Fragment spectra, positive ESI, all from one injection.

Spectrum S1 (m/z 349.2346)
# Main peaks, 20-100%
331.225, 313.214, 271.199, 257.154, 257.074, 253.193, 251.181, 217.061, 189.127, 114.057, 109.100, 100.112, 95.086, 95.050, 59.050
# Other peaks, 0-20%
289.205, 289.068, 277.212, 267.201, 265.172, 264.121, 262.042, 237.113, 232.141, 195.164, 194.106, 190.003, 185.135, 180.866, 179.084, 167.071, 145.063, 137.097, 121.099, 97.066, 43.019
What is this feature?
Precursor loses 2 H2O to 313.214. Small ions: 100.112 C6H14N+, 95.086 C7H11+. Formula: undetermined. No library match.

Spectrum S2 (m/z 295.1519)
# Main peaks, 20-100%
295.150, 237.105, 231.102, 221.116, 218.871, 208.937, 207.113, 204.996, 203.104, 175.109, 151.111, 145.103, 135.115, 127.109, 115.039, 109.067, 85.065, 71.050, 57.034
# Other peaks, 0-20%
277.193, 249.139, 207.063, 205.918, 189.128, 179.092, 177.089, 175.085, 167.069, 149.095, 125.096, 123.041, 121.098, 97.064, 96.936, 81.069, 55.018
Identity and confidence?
Small ions: 151.111 C10H15O+, 125.096 C8H13O+, 115.039 C5H7O3+, 97.064 C6H9O+, 55.018 C3H3O+. Formula: undetermined. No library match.

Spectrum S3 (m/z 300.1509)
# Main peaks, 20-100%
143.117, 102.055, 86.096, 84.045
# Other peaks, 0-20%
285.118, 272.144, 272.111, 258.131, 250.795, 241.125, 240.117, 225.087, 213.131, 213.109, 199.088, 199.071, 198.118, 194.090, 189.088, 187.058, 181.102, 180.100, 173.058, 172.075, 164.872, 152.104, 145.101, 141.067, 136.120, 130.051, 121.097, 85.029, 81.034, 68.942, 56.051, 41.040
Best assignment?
Small ions: 145.101 C11H13+, 143.117 C7H15N2O+, 102.055 C4H8NO2+, 86.096 C5H12N+. Possible markers: 86.096 (leucine or isoleucine immonium). Formula: undetermined. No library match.

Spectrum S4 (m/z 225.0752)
# Main peaks, 20-100%
179.070 [C10H11O3+], 165.053, 151.039 [C8H7O3+], 147.116, 147.044 [C9H7O2+], 133.102, 111.046, 95.085 [C7H11+], 93.031, 91.054 [C7H7+], 81.034 [C5H5O+], 79.055, 55.933, 55.017 [C3H3O+]
# Other peaks, 0-20%
193.863, 193.049 [C10H9O4+], 189.121, 186.203, 184.045, 178.967, 177.918, 165.863, 156.885, 154.074, 153.057, 151.070, 141.071, 125.093, 120.056 [C8H8O+•], 119.082, 119.049 [C8H7O+], 105.030, 85.065 [C5H9O+], 81.071, 69.070 [C5H9+], 43.055
Which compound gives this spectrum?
Ion formula probably C11H13O5+.

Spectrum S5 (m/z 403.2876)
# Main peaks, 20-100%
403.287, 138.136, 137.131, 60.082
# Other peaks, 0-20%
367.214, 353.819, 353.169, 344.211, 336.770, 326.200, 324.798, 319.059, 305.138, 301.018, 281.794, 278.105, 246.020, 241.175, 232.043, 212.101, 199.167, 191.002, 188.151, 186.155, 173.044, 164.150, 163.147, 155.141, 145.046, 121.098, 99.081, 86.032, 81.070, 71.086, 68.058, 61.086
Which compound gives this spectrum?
Small ions: 173.044 C7H9O5+, 81.070 C6H9+, 71.086 C5H11+. Formula: undetermined. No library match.

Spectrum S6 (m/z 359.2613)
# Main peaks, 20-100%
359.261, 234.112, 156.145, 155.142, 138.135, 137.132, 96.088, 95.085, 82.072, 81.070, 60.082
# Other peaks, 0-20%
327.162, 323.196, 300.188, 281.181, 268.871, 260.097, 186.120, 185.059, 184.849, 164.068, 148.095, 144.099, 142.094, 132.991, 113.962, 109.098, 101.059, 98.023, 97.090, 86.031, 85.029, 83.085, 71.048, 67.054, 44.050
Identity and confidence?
Precursor loses C3H9N to 300.188. Small ions: 137.132 C10H17+, 101.059 C5H9O2+, 98.023 C4H4NO2+, 85.029 C4H5O2+, 83.085 C6H11+, 67.054 C5H7+, 44.050 C2H6N+. Formula: undetermined. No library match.

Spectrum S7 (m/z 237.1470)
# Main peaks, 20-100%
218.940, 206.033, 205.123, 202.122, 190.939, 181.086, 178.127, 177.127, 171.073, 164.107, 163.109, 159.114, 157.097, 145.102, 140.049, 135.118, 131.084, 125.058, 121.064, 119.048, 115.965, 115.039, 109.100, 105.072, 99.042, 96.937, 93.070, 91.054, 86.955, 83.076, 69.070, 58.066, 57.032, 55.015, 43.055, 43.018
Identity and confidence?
Small ions: 164.107 C10H14NO+, 121.064 C8H9O+, 115.039 C5H7O3+, 93.070 C7H9+, 91.054 C7H7+, 69.070 C5H9+, 43.018 C2H3O+. Possible markers: 91.054 (benzyl or tropylium). Formula: undetermined. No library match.

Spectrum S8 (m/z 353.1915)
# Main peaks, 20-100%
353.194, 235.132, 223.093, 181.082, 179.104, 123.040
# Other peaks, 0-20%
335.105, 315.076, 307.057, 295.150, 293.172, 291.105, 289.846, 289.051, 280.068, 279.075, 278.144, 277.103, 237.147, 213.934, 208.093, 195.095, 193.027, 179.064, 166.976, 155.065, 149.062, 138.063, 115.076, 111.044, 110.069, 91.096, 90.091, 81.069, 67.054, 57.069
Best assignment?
Small ions: 111.044 C6H7O2+, 90.091 C4H12NO+, 67.054 C5H7+. Formula: undetermined. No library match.

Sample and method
Organism or sample type: Homo sapiens
Instrument: 6545 Q-TOF LC/MS
Study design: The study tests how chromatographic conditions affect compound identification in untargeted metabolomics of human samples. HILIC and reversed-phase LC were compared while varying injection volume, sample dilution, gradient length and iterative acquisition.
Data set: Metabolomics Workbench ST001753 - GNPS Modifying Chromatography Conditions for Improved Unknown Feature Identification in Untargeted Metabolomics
